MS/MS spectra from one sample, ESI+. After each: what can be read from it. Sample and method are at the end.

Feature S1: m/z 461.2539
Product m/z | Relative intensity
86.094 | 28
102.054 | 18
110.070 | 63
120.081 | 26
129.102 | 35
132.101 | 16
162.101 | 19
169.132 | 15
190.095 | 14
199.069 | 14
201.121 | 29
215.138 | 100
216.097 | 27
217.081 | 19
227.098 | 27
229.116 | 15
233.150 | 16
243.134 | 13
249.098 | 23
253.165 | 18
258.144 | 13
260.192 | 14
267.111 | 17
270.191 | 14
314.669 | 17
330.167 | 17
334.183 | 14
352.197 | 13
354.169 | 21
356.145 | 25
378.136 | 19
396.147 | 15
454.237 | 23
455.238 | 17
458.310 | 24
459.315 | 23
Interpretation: Fragments with one fitting formula: 110.070 C5H8N3+, 102.054 C4H8NO2+. It comes off at 3.2 min.

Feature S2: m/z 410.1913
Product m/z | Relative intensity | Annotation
91.053 | 11 | C7H7+
93.042 | 15 | 
102.053 | 12 | 
110.069 | 34 | 
112.088 | 12 | 
114.053 | 16 | C5H8NO2+
120.081 | 47 | C8H10N+
123.042 | 15 | 
129.101 | 65 | C6H13N2O+
136.075 | 66 | C8H10NO+
140.018 | 12 | C2H6NO6+
141.099 | 23 | 
153.107 | 12 | 
156.100 | 22 | 
157.132 | 11 | C8H17N2O+
159.117 | 16 | C12H15+
167.090 | 12 | C6H15O5+
182.078 | 14 | 
183.115 | 16 | 
187.104 | 16 | 
188.068 | 11 | 
195.078 | 17 | C12H9N3+•
195.112 | 16 | C10H15N2O2+
197.129 | 12 | 
201.082 | 17 | 
201.122 | 100 | C9H17N2O3+
229.152 | 26 | 
240.129 | 21 | 
251.104 | 14 | 
271.148 | 12 | C9H23N2O7+
273.134 | 13 | C16H19NO3+•
278.146 | 12 | 
297.155 | 12 | C15H23NO5+•
302.178 | 12 | 
315.161 | 14 | 
355.154 | 11 | 
Interpretation: Ion formula probably C19H28N3O7+. Confidence 0.80. It comes off at 3.2 min.
Chance of each structure for C19H27N3O7 [M+H]+: 8% Leu-Asp-Tyr, CC(C)CC(N)C(=O)NC(CC(=O)O)C(=O)NC(Cc1ccc(O)cc1)C(=O)O; 7% Asp-Leu-Tyr, CC(C)CC(NC(=O)C(N)CC(=O)O)C(=O)NC(Cc1ccc(O)cc1)C(=O)O; 5% Asp-Ile-Tyr, CCC(C)C(NC(=O)C(N)CC(=O)O)C(=O)NC(Cc1ccc(O)cc1)C(=O)O; 4% CC(=O)OCC(N)C(=O)NC(C(=O)NC(Cc1ccc(O)cc1)C(=O)O)C(C)C (in silico); 76% something else

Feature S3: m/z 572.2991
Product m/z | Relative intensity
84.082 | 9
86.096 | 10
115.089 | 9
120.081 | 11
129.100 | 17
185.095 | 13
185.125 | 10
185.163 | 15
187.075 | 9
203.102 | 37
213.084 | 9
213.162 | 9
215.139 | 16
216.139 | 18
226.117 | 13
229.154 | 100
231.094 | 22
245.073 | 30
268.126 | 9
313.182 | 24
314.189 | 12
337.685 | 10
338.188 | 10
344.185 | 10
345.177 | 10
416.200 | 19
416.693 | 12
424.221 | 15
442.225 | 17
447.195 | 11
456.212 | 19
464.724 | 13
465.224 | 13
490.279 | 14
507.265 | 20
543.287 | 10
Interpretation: Fragments with one fitting formula: 120.081 C8H10N+, 86.096 C5H12N+. It comes off at 3.2 min.

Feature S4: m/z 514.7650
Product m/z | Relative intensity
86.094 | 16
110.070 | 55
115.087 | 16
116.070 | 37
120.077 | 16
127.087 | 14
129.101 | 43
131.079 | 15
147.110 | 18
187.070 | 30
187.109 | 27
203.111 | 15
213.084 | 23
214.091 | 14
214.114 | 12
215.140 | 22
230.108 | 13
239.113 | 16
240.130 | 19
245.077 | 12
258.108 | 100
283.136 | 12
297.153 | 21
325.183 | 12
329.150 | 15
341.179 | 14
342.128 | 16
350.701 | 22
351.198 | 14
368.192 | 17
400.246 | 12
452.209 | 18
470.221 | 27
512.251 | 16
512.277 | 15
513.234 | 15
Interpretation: Fragments with one fitting formula: 116.070 C5H10NO2+, 115.087 C5H11N2O+, 110.070 C5H8N3+. It comes off at 3.2 min.

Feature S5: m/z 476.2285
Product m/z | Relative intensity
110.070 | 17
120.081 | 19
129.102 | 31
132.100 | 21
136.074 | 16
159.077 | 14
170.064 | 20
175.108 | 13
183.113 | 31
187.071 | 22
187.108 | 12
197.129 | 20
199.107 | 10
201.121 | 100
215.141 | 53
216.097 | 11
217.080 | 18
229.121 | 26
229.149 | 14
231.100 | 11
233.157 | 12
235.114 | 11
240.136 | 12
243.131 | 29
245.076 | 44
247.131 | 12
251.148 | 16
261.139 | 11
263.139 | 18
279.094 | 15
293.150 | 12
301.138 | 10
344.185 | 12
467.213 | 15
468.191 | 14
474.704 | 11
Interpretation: Losses from the precursor: C5H8O4 to 344.185. Fragments with one fitting formula: 129.102 C6H13N2O+, 110.070 C5H8N3+. It comes off at 3.2 min.

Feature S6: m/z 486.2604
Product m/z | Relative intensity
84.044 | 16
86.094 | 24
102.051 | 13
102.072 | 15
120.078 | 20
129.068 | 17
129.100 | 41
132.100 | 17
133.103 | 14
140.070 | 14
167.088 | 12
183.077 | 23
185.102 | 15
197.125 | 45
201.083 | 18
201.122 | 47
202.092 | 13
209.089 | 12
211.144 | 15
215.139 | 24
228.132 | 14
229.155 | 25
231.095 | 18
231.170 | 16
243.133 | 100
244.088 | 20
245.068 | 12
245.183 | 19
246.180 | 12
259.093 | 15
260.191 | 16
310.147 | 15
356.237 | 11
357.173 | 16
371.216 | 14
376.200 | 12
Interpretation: Fragments with one fitting formula: 140.070 C7H10NO2+, 84.044 C4H6NO+. It comes off at 3.2 min.

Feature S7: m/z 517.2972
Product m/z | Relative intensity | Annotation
86.095 | 48 | 
115.084 | 21 | 
116.071 | 21 | C5H10NO2+
120.078 | 26 | 
129.102 | 81 | C6H13N2O+
136.071 | 33 | C3H10N3O3+
141.065 | 20 | C6H9N2O2+
157.129 | 20 | 
159.079 | 24 | C11H11O+
173.125 | 30 | 
187.072 | 77 | C8H7N6+
201.084 | 26 | C6H11N5O3+•
201.121 | 22 | 
215.136 | 23 | 
229.119 | 24 | C11H13N6+
229.152 | 41 | C11H21N2O3+
230.114 | 39 | 
231.101 | 26 | C14H15O3+
240.132 | 35 | 
243.129 | 30 | C6H19N4O6+
258.105 | 100 | 
259.111 | 26 | 
272.173 | 84 | C16H22N3O+
287.132 | 32 | C11H19N4O5+
287.165 | 26 | C7H23N6O6+
297.153 | 40 | 
300.171 | 33 | 
329.143 | 35 | C13H21N4O6+
342.130 | 31 | C16H22O8+•
350.698 | 23 | 
386.205 | 20 | C21H28N3O4+
470.222 | 51 | 
499.281 | 20 | 
502.230 | 20 | 
515.770 | 21 | 
517.299 | 28 | C22H41N6O8+ precursor
Interpretation: Likely formula C22H40N6O8 ([M+H]+, ion C22H41N6O8+). A better scan would help confirm this. Confidence 0.78. It comes off at 3.2 min.

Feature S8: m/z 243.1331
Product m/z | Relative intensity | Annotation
84.045 | 6 | 
84.078 | 4 | 
85.051 | 4 | 
91.052 | 11 | 
115.053 | 75 | C9H7+
116.061 | 100 | C9H8+•
117.061 | 13 | 
118.065 | 7 | 
124.085 | 4 | 
125.014 | 5 | 
130.043 | 5 | 
131.068 | 5 | 
132.078 | 10 | 
133.086 | 8 | 
138.013 | 6 | 
140.024 | 5 | 
149.012 | 10 | 
151.030 | 24 | 
152.027 | 9 | 
153.030 | 19 | 
168.056 | 38 | 
169.054 | 6 | 
170.053 | 21 | 
237.080 | 4 | 
Interpretation: Likely formula C11H18N2O4 ([M+H]+, ion C11H19N2O4+). Likely class: Carboxylic acids and derivatives. A better scan would help confirm this. Confidence 0.81. It comes off at 3.2 min.
Chance of each structure for C11H18N2O4 [M+H]+: 10% Pyroglutamylleucine, CC(C)CC(NC(=O)C1CCC(=O)N1)C(=O)O; 90% something else

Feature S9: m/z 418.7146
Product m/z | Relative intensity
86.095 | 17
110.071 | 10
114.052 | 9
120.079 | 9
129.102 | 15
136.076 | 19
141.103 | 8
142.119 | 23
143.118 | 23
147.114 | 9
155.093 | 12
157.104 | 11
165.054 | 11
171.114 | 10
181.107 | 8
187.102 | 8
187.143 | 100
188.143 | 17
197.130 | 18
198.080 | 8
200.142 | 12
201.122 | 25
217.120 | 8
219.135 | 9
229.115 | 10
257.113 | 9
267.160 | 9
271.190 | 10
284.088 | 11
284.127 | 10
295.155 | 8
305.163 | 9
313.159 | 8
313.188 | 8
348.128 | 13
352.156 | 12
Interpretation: Fragments with one fitting formula: 136.076 C8H10NO+, 129.102 C6H13N2O+, 120.079 C8H10N+. It comes off at 3.2 min.

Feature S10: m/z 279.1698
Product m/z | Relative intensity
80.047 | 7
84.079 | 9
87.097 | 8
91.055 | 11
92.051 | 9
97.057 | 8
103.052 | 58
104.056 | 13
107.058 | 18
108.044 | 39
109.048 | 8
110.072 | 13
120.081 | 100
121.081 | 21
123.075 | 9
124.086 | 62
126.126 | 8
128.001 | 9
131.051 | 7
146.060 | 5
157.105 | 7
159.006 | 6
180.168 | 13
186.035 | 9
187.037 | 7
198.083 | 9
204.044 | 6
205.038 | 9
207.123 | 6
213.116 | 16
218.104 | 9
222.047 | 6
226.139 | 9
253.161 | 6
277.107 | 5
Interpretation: Likely formula C15H22N2O3 ([M+H]+, ion C15H23N2O3+). It comes off at 3.2 min.

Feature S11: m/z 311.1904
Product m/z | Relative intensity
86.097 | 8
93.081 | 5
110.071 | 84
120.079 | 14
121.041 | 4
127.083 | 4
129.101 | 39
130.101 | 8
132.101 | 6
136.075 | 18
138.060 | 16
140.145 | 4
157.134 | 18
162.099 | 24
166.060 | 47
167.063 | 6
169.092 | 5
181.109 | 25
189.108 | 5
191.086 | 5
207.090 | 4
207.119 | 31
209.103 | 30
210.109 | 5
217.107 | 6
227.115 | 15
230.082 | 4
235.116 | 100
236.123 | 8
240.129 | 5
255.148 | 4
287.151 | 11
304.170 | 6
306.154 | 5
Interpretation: Fragments with one fitting formula: 132.101 C6H14NO2+, 120.079 C8H10N+. It comes off at 3.3 min.

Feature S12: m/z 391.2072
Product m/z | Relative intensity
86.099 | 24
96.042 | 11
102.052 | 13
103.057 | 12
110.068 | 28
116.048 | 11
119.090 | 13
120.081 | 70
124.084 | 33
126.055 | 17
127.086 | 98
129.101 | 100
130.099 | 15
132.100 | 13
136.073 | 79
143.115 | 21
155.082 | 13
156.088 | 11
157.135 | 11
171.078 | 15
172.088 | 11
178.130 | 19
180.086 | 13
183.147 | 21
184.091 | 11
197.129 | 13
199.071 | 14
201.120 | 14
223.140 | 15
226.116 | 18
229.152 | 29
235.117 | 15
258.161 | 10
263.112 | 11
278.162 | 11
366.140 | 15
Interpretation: Fragments with one fitting formula: 126.055 C6H8NO2+, 120.081 C8H10N+. It comes off at 3.3 min.

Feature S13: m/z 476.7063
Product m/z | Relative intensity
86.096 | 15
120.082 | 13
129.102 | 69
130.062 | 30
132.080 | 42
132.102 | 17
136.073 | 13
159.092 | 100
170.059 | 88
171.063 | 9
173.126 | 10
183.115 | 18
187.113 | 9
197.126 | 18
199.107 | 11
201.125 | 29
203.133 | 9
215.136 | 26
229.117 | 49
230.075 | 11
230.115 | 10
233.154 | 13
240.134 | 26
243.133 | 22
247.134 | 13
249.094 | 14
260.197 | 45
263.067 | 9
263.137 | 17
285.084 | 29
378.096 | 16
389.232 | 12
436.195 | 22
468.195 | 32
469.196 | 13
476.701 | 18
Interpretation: Fragments with one fitting formula: 132.080 C9H10N+, 129.102 C6H13N2O+, 86.096 C5H12N+. It comes off at 3.3 min.

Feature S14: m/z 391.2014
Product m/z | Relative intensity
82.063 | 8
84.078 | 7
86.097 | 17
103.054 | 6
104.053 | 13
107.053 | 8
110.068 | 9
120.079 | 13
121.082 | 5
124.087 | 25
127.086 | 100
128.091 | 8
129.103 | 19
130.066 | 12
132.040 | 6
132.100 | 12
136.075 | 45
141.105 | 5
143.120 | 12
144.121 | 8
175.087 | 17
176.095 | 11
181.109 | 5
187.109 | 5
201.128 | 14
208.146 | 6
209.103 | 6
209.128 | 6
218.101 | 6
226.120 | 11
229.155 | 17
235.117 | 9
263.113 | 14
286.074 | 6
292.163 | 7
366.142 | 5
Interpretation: Fragments with one fitting formula: 136.075 C8H10NO+, 127.086 C6H11N2O+, 103.054 C8H7+. It comes off at 3.3 min.

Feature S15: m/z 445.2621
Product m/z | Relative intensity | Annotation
86.096 | 26 | C5H12N+
120.079 | 29 | 
132.099 | 18 | 
136.076 | 34 | C8H10NO+
143.081 | 20 | C6H11N2O2+
159.089 | 68 | 
165.054 | 28 | C9H9O3+
170.058 | 24 | C9H6N4+•
173.129 | 34 | 
182.082 | 44 | C12H10N2+•
185.166 | 24 | 
186.123 | 19 | C8H16N3O2+
187.105 | 46 | 
187.142 | 27 | C9H19N2O2+
195.085 | 20 | C7H15O6+
201.122 | 52 | C9H17N2O3+
213.090 | 17 | C14H13O2+
215.100 | 31 | 
215.140 | 43 | C13H17N3+•
217.149 | 17 | 
226.150 | 28 | 
229.119 | 25 | C13H15N3O+•
229.155 | 100 | C14H19N3+•
230.159 | 40 | 
243.130 | 39 | 
245.187 | 25 | C15H23N3+•
251.148 | 20 | 
258.097 | 17 | C11H16NO6+
259.121 | 17 | 
269.158 | 24 | C11H25O7+
283.175 | 29 | C13H23N4O3+
285.106 | 17 | C12H17N2O6+
324.145 | 22 | 
325.149 | 17 | C16H23NO6+•
428.141 | 17 | 
443.200 | 18 | 
Interpretation: Likely formula C20H36N4O7 ([M+H]+, ion C20H37N4O7+). A better scan would help confirm this. Confidence 0.74. It comes off at 3.3 min.

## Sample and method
Organism: Homo sapiens
Acquired on: maXis
Material: sputum
Clinical group: cystic fibrosis
Extract: ethyl acetate and methanol
Method: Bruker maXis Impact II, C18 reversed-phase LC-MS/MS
Study: Longitudinal CF Sputum Samples
Keywords: Cystic Fibrosis
Repository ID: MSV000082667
